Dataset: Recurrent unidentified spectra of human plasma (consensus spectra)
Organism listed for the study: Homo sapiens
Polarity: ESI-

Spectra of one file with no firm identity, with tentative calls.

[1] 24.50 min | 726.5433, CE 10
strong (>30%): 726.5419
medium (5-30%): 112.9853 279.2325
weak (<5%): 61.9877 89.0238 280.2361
Ion C41H77NO7P-, likely [M-H]- of C41H78NO7P; structure open. Likely class: Glycerophospholipids.
Peaks: 726.5419 = C41H77NO7P- (precursor); 279.2325 = C18H31O2-; 89.0238 = C3H5O3-

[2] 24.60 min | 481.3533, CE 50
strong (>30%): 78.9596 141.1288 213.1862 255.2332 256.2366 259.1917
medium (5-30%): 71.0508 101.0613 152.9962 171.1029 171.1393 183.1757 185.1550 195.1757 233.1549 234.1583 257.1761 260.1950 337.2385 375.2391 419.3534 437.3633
Ion C28H49O6-, likely [M-H]- of C28H50O6; structure open.
Peaks: 437.3633 = C27H49O4- (CO2 lost); 419.3534 = C27H47O3- (CH2O3 lost); 337.2385 = C20H33O4-; 259.1917 = C14H27O4-; 257.1761 = C14H25O4-; 255.2332 = C16H31O2-; 233.1549 = C15H21O2-; 213.1862 = C13H25O2-; 195.1757 = C13H23O-; 185.1550 = C11H21O2-; 183.1757 = C12H23O-; 171.1393 = C10H19O2-; 171.1029 = C9H15O3-; 141.1288 = C9H17O-; 101.0613 = C5H9O2-; 71.0508 = C4H7O-

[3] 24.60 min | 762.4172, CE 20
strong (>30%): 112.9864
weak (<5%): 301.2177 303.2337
Tentative composition C35H66NNaO13P-. This ion alone may not settle the call.
Peaks: 112.9864 = C2H2NaO4-
